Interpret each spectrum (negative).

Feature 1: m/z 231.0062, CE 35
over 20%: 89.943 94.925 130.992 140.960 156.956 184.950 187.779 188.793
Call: Likely inorganic or metal-containing ion. (p = 0.80). RT = 8.3 min

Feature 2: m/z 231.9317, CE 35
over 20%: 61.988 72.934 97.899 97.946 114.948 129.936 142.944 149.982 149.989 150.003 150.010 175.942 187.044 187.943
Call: Likely inorganic or metal-containing ion. This scan alone may not settle the call. (p = 0.78). RT = 8.3 min

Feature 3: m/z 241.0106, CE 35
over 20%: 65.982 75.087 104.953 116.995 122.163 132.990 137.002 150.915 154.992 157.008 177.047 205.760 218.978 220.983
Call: Ion formula probably C6H4F7O2-. This scan alone may not settle the call. Much of the strong signal is not assigned to this ion. RT = 8.3 min

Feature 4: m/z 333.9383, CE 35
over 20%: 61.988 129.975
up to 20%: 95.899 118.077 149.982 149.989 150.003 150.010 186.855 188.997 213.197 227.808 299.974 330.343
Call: Likely salt cluster ion: C4NO7F6Na2-. (p = 0.97). RT = 8.4 min

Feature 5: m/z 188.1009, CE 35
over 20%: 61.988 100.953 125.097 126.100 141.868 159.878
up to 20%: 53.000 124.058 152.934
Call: Composition C9H15O4-; not identified further. The selected precursor is its M+1 isotope peak. RT = 8.4 min

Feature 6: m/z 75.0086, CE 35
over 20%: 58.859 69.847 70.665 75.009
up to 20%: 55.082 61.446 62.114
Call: Ion formula probably C2H3O3-. This scan alone may not settle the call. Much of the strong signal is not assigned to this ion. RT = 8.4 min

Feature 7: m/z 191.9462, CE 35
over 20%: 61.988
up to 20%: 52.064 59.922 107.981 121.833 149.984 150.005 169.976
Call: Likely inorganic or metal-containing ion. This scan alone may not settle the call. (p = 0.78). RT = 8.4 min

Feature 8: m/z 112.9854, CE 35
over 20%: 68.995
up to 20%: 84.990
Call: [M-H]- of C2HF3O2, probably Trifluoroacetic acid, O=C(O)C(F)(F)F. (p = 0.81). RT = 8.5 min.
Fragment ions: 68.995 CF3-
Candidates for C2HF3O2 [M-H]-, with the chance of each: Trifluoroacetic acid, O=C(O)C(F)(F)F (0.81); other (0.19)

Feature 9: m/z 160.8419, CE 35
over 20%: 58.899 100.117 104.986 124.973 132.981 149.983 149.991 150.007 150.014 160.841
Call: Likely inorganic or metal-containing ion. (p = 0.80). RT = 8.5 min

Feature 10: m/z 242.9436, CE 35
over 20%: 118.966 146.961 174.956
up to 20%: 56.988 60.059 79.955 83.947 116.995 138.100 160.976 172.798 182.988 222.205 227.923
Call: Likely inorganic or metal-containing ion. This scan alone may not settle the call. (p = 0.78). RT = 8.6 min

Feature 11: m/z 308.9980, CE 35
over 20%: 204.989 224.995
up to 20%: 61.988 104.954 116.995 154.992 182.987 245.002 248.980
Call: Ion formula probably C7H5F7NaO4-. This ion alone may not settle the call. (p = 0.87). RT = 8.6 min.
Fragment ions: 182.987 C6F5O-; 224.995 C6H3F5NaO2-; 245.002 C6H4F6NaO2-

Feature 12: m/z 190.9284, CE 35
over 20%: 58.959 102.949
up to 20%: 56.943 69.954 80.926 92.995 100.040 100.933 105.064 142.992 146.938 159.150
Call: Likely inorganic or metal-containing ion. (p = 0.80). RT = 8.6 min

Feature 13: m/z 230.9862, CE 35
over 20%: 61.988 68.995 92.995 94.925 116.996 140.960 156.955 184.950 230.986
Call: Likely inorganic or metal-containing ion. (p = 0.80). RT = 8.6 min

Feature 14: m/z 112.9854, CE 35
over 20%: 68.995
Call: [M-H]- of C2HF3O2, probably Trifluoroacetic acid, O=C(O)C(F)(F)F. (p = 0.81). RT = 8.6 min.
Fragment ions: 68.995 CF3-
Candidates for C2HF3O2 [M-H]-, with the chance of each: Trifluoroacetic acid, O=C(O)C(F)(F)F (0.81); other (0.19)

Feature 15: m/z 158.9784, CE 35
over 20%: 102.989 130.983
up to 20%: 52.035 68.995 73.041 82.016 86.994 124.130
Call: Likely magnesium adduct ion: MgC3H3O6-. This scan alone may not settle the call. (p = 0.84). RT = 8.6 min

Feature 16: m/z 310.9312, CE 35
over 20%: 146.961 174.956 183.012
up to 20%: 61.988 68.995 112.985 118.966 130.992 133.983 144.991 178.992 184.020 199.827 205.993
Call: Likely inorganic or metal-containing ion. (p = 0.80) The spectrum may be mixed. RT = 8.6 min

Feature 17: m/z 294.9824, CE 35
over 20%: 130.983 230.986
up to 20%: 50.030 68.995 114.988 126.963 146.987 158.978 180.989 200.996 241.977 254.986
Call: Likely inorganic or metal-containing ion. (p = 0.80). RT = 8.6 min

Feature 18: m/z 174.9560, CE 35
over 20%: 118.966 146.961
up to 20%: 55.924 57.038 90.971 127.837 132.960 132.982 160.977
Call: Likely calcium adduct ion: CaC3H3O6-. (p = 0.89). RT = 8.6 min

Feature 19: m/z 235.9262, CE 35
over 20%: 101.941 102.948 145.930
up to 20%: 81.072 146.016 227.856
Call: Likely inorganic or metal-containing ion. (p = 0.80). RT = 8.7 min

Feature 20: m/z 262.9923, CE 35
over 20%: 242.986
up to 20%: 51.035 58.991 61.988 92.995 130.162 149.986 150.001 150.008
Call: [M+Na-2H]- of C6H5F7O2; best candidate, uncertain: 3-3-FTCA, O=C(O)CCC(F)(F)C(F)(F)C(F)(F)F. This ion alone may not settle the call. (p = 0.54). RT = 8.7 min.
Fragment ions: 58.991 HFNaO-; 242.986 C6H2F6NaO2-

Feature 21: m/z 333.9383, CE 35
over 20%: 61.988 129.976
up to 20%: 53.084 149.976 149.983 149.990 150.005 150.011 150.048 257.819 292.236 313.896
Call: Likely salt cluster ion: C4NO7F6Na2-. (p = 0.97). RT = 8.7 min

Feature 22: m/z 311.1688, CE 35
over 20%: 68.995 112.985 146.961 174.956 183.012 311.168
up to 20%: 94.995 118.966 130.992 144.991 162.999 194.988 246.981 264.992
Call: Composition C17H27O3S-; not identified further. This scan alone may not settle the call. Much of the strong signal is not assigned to this ion. The spectrum may be mixed. RT = 8.7 min

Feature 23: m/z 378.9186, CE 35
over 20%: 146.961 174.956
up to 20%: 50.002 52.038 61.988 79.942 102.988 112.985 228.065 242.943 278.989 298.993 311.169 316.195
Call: Likely inorganic or metal-containing ion. (p = 0.80). RT = 8.8 min

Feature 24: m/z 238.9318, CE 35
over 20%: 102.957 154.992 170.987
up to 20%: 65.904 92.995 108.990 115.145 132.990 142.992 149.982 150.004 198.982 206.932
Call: Likely salt cluster ion: C3H3O6ClNa3-. This scan alone may not settle the call. (p = 0.93) The spectrum may be mixed. RT = 8.8 min

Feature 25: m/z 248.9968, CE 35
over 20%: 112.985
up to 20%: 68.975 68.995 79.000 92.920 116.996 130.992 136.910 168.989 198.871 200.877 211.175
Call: Likely inorganic or metal-containing ion. (p = 0.80) The spectrum may be mixed. RT = 8.8 min

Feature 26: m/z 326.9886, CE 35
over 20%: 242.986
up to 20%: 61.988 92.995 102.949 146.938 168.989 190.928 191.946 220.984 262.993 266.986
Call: Likely inorganic or metal-containing ion. (p = 0.80). RT = 8.9 min

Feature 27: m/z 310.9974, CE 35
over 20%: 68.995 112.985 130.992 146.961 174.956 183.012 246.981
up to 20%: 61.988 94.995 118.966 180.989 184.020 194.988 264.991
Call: Formula: undetermined. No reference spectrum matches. The spectrum may be mixed. RT = 8.9 min

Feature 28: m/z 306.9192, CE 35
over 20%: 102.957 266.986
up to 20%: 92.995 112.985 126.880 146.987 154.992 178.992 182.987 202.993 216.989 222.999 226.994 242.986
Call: Likely inorganic or metal-containing ion. This scan alone may not settle the call. (p = 0.78) The spectrum may be mixed. RT = 8.9 min

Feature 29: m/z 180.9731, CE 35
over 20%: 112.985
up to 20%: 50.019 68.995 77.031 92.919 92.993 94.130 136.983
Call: [M-H+HCOONa]- of C2HF3O2, probably Trifluoroacetic acid, O=C(O)C(F)(F)F. This ion alone may not settle the call. (p = 0.71). RT = 9.0 min.
Fragment ions: 68.995 CF3-; 112.985 C2F3O2-; 136.983 C2HF3NaO2-

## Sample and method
Source: Vibrio cholerae
MS platform: Thermo Fusion Orbitrap
Study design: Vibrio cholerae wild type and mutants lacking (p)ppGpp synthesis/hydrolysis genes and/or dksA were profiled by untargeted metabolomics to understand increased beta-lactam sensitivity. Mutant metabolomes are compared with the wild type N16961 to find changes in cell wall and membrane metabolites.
Method: rp neg
Genotype: wild type
Material: bacterial cells
Strain: N16961 background
Dataset: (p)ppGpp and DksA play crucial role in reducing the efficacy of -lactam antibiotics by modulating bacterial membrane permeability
